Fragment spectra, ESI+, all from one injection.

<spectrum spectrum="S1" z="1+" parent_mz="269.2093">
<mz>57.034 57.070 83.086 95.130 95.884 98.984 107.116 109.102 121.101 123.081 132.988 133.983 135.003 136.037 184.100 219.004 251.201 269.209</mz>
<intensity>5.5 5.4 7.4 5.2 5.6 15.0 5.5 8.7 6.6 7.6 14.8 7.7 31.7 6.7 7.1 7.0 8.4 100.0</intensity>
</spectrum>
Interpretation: Tentative composition C14H30NaO3+. This ion alone may not settle the call. RT 5.4 min.

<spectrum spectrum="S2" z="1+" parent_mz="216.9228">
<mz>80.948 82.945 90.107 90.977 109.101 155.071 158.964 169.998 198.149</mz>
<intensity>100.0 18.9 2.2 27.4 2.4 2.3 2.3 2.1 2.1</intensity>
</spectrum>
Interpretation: Probably not a sample metabolite as such: salt cluster ion, C2O2ClF3Na3+. Confidence 0.97. RT 5.5 min.

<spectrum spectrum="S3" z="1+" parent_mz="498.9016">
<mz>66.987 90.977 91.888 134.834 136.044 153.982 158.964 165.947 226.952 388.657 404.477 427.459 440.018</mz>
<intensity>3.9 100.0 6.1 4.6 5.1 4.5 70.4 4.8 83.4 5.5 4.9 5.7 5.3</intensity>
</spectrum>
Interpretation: Probably not a sample metabolite as such: salt cluster ion, C7H3O10F6Na6+. Confidence 0.96. RT 5.3 min.

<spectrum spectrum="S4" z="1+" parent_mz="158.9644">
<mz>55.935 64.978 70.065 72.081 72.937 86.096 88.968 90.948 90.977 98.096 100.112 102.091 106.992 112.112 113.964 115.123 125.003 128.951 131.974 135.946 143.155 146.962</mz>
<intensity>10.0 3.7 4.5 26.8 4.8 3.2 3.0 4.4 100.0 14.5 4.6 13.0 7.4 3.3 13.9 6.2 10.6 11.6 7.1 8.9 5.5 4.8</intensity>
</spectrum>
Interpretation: Reads as inorganic or metal-containing ion. This scan alone may not settle the call. Confidence 0.78. RT 5.3 min.

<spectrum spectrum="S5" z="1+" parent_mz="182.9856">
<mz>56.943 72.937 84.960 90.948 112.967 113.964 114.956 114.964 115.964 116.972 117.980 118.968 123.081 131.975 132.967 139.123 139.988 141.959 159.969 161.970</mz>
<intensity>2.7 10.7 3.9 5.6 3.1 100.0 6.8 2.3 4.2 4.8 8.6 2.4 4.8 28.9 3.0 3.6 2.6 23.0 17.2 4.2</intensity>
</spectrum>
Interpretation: Reads as inorganic or metal-containing ion. Confidence 0.80. RT 5.4 min.

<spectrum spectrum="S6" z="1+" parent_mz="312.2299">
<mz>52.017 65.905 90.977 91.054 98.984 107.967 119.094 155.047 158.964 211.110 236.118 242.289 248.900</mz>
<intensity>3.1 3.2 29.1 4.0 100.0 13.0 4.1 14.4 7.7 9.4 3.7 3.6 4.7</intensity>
<ion>"" "" "" "" "H4O4P+" "" "" "C4H12O4P+" "" "C8H20O4P+" "" "" ""</ion>
</spectrum>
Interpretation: Ion C14H35NO4P+, likely [M+NH4]+ of C14H31O4P; structure open. Likely class: Organic phosphoric acids and derivatives. Confidence 0.84. RT 5.3 min.
Candidates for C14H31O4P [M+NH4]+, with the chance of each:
  dibutyl hexyl phosphate, CCCCCCOP(=O)(OCCCC)OCCCC 27%
  not listed 73%

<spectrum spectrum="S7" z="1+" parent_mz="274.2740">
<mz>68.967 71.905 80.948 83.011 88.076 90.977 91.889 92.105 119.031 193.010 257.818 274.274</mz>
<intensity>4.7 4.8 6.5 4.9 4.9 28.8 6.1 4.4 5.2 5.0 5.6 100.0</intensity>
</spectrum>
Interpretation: Tentative composition C16H36NO2+. RT 5.3 min.

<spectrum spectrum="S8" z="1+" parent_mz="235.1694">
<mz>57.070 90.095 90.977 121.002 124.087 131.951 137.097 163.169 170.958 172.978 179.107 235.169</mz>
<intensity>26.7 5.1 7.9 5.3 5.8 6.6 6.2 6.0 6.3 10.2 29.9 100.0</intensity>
<ion>"C4H9+ (piece *C(C)(C)C)" "" "" "" "" "" "C9H13O+ loss of C6H10O" "" "" "" "C11H15O2+ (piece *c1cc(C=O)cc(C(C)(C)C)c1O)" "C15H23O2+ (precursor)"</ion>
</spectrum>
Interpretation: [M+H]+ of C15H22O2, probably 3,5-Ditert-butyl-4-hydroxybenzaldehyde, CC(C)(C)c1cc(C=O)cc(C(C)(C)C)c1O. Confidence 0.81. RT 5.4 min.
Candidates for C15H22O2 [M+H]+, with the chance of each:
  3,5-Ditert-butyl-4-hydroxybenzaldehyde, CC(C)(C)c1cc(C=O)cc(C(C)(C)C)c1O 81%
  3,5-Di-tert-butylsalicylaldehyde, CC(C)(C)c1cc(C=O)c(O)c(C(C)(C)C)c1 8%
  not listed 11%

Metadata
Run details: blank injection
